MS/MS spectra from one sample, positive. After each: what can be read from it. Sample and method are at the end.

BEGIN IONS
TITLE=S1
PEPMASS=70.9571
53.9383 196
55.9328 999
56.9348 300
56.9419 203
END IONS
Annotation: Likely inorganic or metal-containing ion. RT 21.8 min. Energy setting: 20.

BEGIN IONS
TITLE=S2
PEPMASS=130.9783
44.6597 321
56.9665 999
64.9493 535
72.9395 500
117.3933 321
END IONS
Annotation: Likely inorganic or metal-containing ion. This scan alone may not settle the call. RT 21.8 min. Energy setting: 20.

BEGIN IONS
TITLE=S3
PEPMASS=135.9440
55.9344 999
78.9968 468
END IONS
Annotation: Likely inorganic or metal-containing ion. This scan alone may not settle the call. RT 21.9 min. Energy setting: 20.

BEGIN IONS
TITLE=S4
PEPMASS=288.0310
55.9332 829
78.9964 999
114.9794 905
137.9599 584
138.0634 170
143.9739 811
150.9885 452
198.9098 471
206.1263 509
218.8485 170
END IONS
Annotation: Likely inorganic or metal-containing ion. RT 21.9 min. Energy setting: 20.

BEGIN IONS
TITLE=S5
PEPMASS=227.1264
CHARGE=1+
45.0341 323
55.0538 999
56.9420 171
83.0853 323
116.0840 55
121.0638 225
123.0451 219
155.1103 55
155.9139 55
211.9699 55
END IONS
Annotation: Ion formula probably C12H19O4+. RT 22.0 min. Energy setting: 20.
Annotated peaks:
  121.0638: C8H9O+
  83.0853: C6H11+
  55.0538: C4H7+
  45.0341: C2H5O+
Candidates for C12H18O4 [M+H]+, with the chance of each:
  1,6-Bis(acryloyloxy)hexane, C=CC(=O)OCCCCCCOC(=O)C=C 0.23
  (3-methyl-5-prop-2-enoyloxypentyl) prop-2-enoate, C=CC(=O)OCCC(C)CCOC(=O)C=C 0.04
  other 0.73

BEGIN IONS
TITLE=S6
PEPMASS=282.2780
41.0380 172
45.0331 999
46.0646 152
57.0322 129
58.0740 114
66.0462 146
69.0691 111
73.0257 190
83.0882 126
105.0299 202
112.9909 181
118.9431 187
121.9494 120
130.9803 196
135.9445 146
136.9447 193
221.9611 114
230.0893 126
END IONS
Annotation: Ion formula probably C18H36NO+. Some main peaks are unassigned, so the spectrum may be mixed. RT 22.1 min. Energy setting: 20.

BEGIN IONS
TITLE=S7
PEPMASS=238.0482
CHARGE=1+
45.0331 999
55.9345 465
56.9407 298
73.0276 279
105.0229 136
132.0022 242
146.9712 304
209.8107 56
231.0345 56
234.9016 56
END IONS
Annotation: Small ions: 73.0276 C3H5O2+, 45.0331 C2H5O+. The spectrum may be mixed. RT 22.1 min. Energy setting: 20.

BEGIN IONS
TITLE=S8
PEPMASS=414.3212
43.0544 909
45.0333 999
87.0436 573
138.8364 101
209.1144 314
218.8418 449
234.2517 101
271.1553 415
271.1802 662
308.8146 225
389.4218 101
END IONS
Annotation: Small ions: 87.0436 C4H7O2+, 45.0333 C2H5O+, 43.0544 C3H7+. RT 22.2 min. Energy setting: 20.

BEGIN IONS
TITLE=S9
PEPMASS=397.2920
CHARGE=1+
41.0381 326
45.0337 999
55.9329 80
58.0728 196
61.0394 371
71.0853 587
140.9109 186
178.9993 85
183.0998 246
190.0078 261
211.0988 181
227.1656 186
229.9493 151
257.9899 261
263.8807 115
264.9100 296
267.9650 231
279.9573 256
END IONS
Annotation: Small ions: 71.0853 C5H11+, 45.0337 C2H5O+, 41.0381 C3H5+. RT 22.3 min. Energy setting: 20.

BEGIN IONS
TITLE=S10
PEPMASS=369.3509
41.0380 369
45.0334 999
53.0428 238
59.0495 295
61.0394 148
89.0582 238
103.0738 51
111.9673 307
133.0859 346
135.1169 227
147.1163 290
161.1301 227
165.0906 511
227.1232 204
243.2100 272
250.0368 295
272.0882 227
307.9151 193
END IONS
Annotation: Small ions: 165.0906 C10H13O2+, 147.1163 C11H15+, 135.1169 C10H15+, 133.0859 C6H13O3+, 59.0495 C3H7O+, 45.0334 C2H5O+, 41.0380 C3H5+. Often a marker: 133.0859 (polyethylene glycol unit); isomers are possible. RT 22.3 min. Energy setting: 20.

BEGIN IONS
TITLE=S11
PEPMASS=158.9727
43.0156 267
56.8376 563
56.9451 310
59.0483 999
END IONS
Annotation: Likely inorganic or metal-containing ion. This scan alone may not settle the call. RT 22.4 min. Energy setting: 20.

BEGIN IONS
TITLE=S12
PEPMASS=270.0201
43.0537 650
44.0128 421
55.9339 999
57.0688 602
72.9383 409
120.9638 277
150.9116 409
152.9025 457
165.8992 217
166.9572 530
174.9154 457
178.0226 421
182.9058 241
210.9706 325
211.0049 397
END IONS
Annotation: Likely inorganic or metal-containing ion. RT 22.4 min. Energy setting: 20.

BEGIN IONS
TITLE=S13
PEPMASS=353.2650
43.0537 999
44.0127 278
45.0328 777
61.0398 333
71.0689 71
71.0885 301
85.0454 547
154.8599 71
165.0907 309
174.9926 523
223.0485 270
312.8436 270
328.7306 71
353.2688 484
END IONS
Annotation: Small ions: 45.0328 C2H5O+, 43.0537 C3H7+. RT 22.4 min. Energy setting: 20.

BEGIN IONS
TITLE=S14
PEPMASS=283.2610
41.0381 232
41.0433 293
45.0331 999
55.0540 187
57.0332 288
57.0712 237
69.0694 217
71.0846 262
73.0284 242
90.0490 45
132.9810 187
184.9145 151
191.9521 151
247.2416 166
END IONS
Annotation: Candidate ion formulas, none certain: C18H35O2+ (score 0.29, explains 56%). Small ions: 73.0284 C3H5O2+, 69.0694 C5H9+, 57.0332 C3H5O+, 55.0540 C4H7+, 45.0331 C2H5O+, 41.0381 C3H5+. The spectrum may be mixed. RT 22.5 min. Energy setting: 20.

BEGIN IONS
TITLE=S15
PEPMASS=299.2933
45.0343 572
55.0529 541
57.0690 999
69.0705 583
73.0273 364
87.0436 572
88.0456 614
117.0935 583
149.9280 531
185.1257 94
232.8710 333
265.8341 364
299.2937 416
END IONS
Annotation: Ion formula probably C19H39O2+. RT 22.5 min. Energy setting: 20.

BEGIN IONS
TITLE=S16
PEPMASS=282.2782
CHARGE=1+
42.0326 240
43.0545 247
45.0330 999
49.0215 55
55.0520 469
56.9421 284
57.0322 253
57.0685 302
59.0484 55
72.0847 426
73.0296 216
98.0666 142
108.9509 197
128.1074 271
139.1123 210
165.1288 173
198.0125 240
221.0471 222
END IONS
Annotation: Ion formula probably C18H36NO+. This scan alone may not settle the call. RT 22.6 min. Energy setting: 20.

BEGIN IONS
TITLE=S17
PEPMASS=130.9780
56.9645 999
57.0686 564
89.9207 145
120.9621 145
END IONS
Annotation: Likely inorganic or metal-containing ion. RT 22.6 min. Energy setting: 20.

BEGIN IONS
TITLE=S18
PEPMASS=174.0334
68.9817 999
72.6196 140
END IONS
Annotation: Likely inorganic or metal-containing ion. This scan alone may not settle the call. RT 22.6 min. Energy setting: 20.

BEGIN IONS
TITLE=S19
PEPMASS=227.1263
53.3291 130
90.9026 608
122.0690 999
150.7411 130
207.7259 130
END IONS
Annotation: Ion formula probably C12H19O4+. May be an in-source fragment. Some main peaks are unassigned, so the spectrum may be mixed. RT 22.7 min. Energy setting: 20.

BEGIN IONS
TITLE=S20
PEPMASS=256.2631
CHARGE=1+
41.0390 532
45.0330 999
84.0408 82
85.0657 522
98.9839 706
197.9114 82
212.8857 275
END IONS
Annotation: Small ions: 45.0330 C2H5O+, 41.0390 C3H5+. RT 22.7 min. Energy setting: 20.

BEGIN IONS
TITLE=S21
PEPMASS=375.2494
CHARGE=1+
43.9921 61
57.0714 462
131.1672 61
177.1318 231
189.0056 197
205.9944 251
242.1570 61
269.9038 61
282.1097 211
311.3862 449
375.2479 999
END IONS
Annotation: Ion formula probably C21H36NaO4+. Another ion of the same compound would help confirm this. Some main peaks are unassigned, so the spectrum may be mixed. RT 22.7 min. Energy setting: 20.

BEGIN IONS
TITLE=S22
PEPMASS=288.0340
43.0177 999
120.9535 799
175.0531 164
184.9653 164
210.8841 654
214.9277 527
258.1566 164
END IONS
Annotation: Likely inorganic or metal-containing ion. RT 22.8 min. Energy setting: 20.

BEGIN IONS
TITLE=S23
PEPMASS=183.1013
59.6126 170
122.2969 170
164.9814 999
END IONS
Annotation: Ion formula probably C10H15O3+. This scan alone may not settle the call. Some main peaks are unassigned, so the spectrum may be mixed. RT 22.8 min. Energy setting: 20.

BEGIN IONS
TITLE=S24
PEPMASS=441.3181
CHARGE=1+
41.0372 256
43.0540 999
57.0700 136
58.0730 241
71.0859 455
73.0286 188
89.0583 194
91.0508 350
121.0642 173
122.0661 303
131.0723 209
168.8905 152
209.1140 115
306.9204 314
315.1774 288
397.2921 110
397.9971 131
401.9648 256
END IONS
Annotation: Ion formula probably C25H45O6+. This scan alone may not settle the call. RT 22.9 min. Energy setting: 20.

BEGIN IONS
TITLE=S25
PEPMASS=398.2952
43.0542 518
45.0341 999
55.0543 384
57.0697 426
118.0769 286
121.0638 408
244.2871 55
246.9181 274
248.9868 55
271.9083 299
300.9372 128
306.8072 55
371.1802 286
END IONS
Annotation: Small ions: 57.0697 C4H9+, 55.0543 C4H7+, 43.0542 C3H7+. RT 23.0 min. Energy setting: 20.

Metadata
Source: Homo sapiens
MS platform: Bruker TIMS tof MS
Sample: extract: FASP residue (concentrate); material: urine; chromatography: Reversed phase; Bruker Intensity Solo 1.8 C18-2 (2.1 × 100 mm 1.8 μm 90 Å)
Title: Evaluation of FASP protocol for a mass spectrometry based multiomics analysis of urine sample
